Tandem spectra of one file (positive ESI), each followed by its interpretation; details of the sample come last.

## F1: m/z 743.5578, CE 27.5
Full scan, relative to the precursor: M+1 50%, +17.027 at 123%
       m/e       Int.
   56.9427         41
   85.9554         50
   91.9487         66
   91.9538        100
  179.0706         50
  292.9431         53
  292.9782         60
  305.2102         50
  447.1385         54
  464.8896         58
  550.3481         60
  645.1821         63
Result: Ion formula probably C42H80O8P+. Another ion of the same compound would help confirm this. Much of the strong signal is not assigned to this ion. Retention time: 1197 s.

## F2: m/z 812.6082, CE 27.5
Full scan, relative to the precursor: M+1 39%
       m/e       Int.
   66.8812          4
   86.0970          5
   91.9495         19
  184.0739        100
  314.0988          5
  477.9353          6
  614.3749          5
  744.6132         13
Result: Probably PC 38:4, C46H84NO8P, as [M+H]+. The selected precursor is its M+2 isotope peak. Retention time: 1128 s.

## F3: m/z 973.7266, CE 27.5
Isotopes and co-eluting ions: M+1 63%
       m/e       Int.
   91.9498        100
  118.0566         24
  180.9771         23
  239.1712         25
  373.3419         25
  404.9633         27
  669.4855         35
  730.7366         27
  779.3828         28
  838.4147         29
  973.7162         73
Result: The ion is C63H98NaO6+. This scan alone may not settle the call. Much of the strong signal is not assigned to this ion. Retention time: 1151 s.

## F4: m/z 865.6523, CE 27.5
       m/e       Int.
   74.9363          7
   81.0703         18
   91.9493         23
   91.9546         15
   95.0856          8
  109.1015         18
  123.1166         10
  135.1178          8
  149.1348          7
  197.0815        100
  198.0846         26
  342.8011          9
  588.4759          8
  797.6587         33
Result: By mass alone: 135.1178 C10H15+, 109.1015 C8H13+, 81.0703 C6H9+. The spectrum may be mixed. Retention time: 1183 s.

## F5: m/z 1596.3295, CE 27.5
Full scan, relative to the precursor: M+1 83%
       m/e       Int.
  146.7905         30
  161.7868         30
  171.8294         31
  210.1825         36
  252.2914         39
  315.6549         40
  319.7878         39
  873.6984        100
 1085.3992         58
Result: Ion formula probably C100H180NaO12+. Another ion of the same compound would help confirm this. Much of the strong signal is not assigned to this ion. Retention time: 1172 s.

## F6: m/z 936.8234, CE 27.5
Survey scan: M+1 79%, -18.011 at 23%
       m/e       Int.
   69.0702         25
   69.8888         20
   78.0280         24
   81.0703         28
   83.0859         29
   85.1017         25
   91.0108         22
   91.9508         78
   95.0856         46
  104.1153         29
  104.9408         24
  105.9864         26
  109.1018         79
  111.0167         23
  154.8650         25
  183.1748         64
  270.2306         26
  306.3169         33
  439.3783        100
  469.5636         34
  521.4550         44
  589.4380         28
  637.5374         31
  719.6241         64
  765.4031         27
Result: The ion is C57H110NO8+. Likely class: Glycerolipids. This scan alone may not settle the call. Retention time: 1202 s.
Fragment ions: 69.0702 = C5H9+; 81.0703 = C6H9+; 83.0859 = C6H11+; 85.1017 = C6H13+; 95.0856 = C7H11+; 109.1018 = C8H13+; 183.1748 = C12H23O+; 306.3169 = C21H40N+; 439.3783 = C27H51O4+; 521.4550 = C33H61O4+; 637.5374 = C39H73O6+; 719.6241 = C45H83O6+

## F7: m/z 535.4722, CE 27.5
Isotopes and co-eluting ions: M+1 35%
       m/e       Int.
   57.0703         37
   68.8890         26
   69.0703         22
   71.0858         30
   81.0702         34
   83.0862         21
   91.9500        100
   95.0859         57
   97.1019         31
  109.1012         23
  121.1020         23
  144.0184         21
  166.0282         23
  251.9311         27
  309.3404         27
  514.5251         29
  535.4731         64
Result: The ion is C34H63O4+. Likely class: Glycerolipids. This scan alone may not settle the call. Retention time: 1146 s.
Fragment ions: 57.0703 = C4H9+; 69.0703 = C5H9+; 71.0858 = C5H11+; 81.0702 = C6H9+; 83.0862 = C6H11+; 95.0859 = C7H11+; 97.1019 = C7H13+; 109.1012 = C8H13+; 121.1020 = C9H13+; 535.4731 = precursor

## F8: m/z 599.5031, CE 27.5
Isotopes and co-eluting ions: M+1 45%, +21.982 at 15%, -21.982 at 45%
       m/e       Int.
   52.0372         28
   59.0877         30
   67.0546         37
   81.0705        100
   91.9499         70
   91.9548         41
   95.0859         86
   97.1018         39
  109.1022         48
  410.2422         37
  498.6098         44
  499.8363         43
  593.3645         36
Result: Ion formula probably C39H67O4+. Retention time: 1193 s.

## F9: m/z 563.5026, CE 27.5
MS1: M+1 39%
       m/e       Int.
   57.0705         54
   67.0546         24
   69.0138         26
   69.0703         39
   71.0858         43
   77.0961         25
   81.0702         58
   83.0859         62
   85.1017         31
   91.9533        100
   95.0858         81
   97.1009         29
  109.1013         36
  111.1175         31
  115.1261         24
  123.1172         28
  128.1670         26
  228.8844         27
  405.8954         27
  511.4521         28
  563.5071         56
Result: Ion formula probably C36H67O4+. Retention time: 1195 s.
Fragment ions: 57.0705 = C4H9+; 67.0546 = C5H7+; 69.0703 = C5H9+; 71.0858 = C5H11+; 81.0702 = C6H9+; 83.0859 = C6H11+; 85.1017 = C6H13+; 95.0858 = C7H11+; 97.1009 = C7H13+; 109.1013 = C8H13+; 111.1175 = C8H15+; 123.1172 = C9H15+; 511.4521 = C35H59O2+ (loss of CH8O2); 563.5071 = precursor

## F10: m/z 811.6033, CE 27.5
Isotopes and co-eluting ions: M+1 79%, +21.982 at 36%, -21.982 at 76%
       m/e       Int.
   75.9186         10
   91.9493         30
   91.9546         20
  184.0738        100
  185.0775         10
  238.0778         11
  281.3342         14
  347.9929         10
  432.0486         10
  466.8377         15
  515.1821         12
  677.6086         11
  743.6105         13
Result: The ion is C46H85NO8P+. The selected precursor is its M+1 isotope peak. Retention time: 1115 s.

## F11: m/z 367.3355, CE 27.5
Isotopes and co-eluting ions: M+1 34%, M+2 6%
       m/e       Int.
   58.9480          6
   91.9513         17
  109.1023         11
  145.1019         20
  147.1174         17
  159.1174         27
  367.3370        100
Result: Ion formula probably C27H43+. Retention time: 1164 s.
Fragment ions: 109.1023 = C8H13+; 145.1019 = C11H13+; 147.1174 = C11H15+; 159.1174 = C12H15+; 367.3370 = precursor
Candidates, with the chance of each: 7alpha-Hydroxycholesterol, CC(C)CCCC(C)C1CCC2C3C(O)C=C4CC(O)CCC4(C)C3CCC12C as [M+H-2H2O]+, p=0.17; Previtamin D3, CC1=C(C=CC2=CCCC3(C)C2CCC3C(C)CCCC(C)C)CC(O)CC1 as [M+H-H2O]+, p=0.05; 4beta-hydroxy-cholesterol (LMST01010014), CC(C)CCCC(C)C1CCC2C3CC=C4C(O)C(O)CCC4(C)C3CCC12C as [M+H-2H2O]+, p=0.04; 26-hydroxycholesterol, CC(CO)CCCC(C)C1CCC2C3CC=C4CC(O)CCC4(C)C3CCC12C as [M+H-2H2O]+, p=0.03; not listed, p=0.71

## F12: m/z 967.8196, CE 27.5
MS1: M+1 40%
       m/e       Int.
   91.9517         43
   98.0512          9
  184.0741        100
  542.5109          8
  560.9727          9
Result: Ion formula probably C57H112N2O7P+. Retention time: 1128 s.
Fragment ions: 184.0741 = C5H15NO4P+

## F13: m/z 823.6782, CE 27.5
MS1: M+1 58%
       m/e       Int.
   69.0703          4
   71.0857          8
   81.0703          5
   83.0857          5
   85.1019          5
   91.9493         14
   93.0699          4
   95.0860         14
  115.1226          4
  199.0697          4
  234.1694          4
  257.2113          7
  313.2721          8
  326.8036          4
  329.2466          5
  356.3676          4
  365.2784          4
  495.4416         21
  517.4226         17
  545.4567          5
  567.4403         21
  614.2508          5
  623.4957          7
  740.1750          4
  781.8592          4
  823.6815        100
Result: Ion formula probably C53H91O6+. Retention time: 1203 s.
Fragment ions: 69.0703 = C5H9+; 71.0857 = C5H11+; 81.0703 = C6H9+; 83.0857 = C6H11+; 85.1019 = C6H13+; 93.0699 = C7H9+; 95.0860 = C7H11+; 257.2113 = C15H29O3+; 313.2721 = C19H37O3+; 329.2466 = C22H33O2+; 495.4416 = C31H59O4+; 517.4226 = C33H57O4+; 545.4567 = C35H61O4+; 567.4403 = C37H59O4+; 823.6815 = precursor

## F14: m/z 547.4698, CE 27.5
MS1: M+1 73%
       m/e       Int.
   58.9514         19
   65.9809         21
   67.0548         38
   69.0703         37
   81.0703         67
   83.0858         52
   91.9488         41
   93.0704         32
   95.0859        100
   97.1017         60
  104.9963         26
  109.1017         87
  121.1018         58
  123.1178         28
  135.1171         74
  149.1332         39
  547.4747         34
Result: Tentative formulas, best first: C35H63O4+ (score 0.64, explains 86%); C33H64NaO4+ (score 0.16, explains 86%). If C35H63O4+: fragment formulas: 149.1332 C11H17+, 135.1171 C10H15+, 123.1178 C9H15+, 121.1018 C9H13+, 109.1017 C8H13+, 97.1017 C7H13+, 95.0859 C7H11+, 93.0704 C7H9+, 83.0858 C6H11+, 81.0703 C6H9+, 69.0703 C5H9+, 67.0548 C5H7+. Retention time: 1121 s.

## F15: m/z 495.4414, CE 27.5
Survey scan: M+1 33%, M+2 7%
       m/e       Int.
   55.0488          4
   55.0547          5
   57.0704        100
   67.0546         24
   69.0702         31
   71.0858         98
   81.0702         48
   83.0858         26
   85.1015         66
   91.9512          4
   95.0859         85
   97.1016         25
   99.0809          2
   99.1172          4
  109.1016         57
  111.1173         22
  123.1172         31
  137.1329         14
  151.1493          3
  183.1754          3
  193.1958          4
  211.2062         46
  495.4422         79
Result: Ion formula probably C31H59O4+. Retention time: 1114 s.
Fragment ions: 55.0547 = C4H7+; 57.0704 = C4H9+; 67.0546 = C5H7+; 69.0702 = C5H9+; 71.0858 = C5H11+; 81.0702 = C6H9+; 83.0858 = C6H11+; 85.1015 = C6H13+; 95.0859 = C7H11+; 97.1016 = C7H13+; 109.1016 = C8H13+; 111.1173 = C8H15+; 123.1172 = C9H15+; 137.1329 = C10H17+; 193.1958 = C14H25+; 211.2062 = C14H27O+; 495.4422 = precursor

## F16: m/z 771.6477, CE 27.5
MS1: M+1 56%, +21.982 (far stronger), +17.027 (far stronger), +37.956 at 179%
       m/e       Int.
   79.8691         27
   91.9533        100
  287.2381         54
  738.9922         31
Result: The ion is C49H87O6+. This scan alone may not settle the call. Much of the strong signal is not assigned to this ion. Retention time: 1115 s.

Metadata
Sample origin: Mus musculus
MS platform: Thermo Q Exactive Orbitrap
This injection: medium: linoleic acid-enriched diet; treatment: dimethyl fumarate; material: blood plasma; diet: LA; chromatography: Reversed phase; Thermo Acclaim C30 (150 x 2.1mm,3um); sample source: Plasma
Dataset: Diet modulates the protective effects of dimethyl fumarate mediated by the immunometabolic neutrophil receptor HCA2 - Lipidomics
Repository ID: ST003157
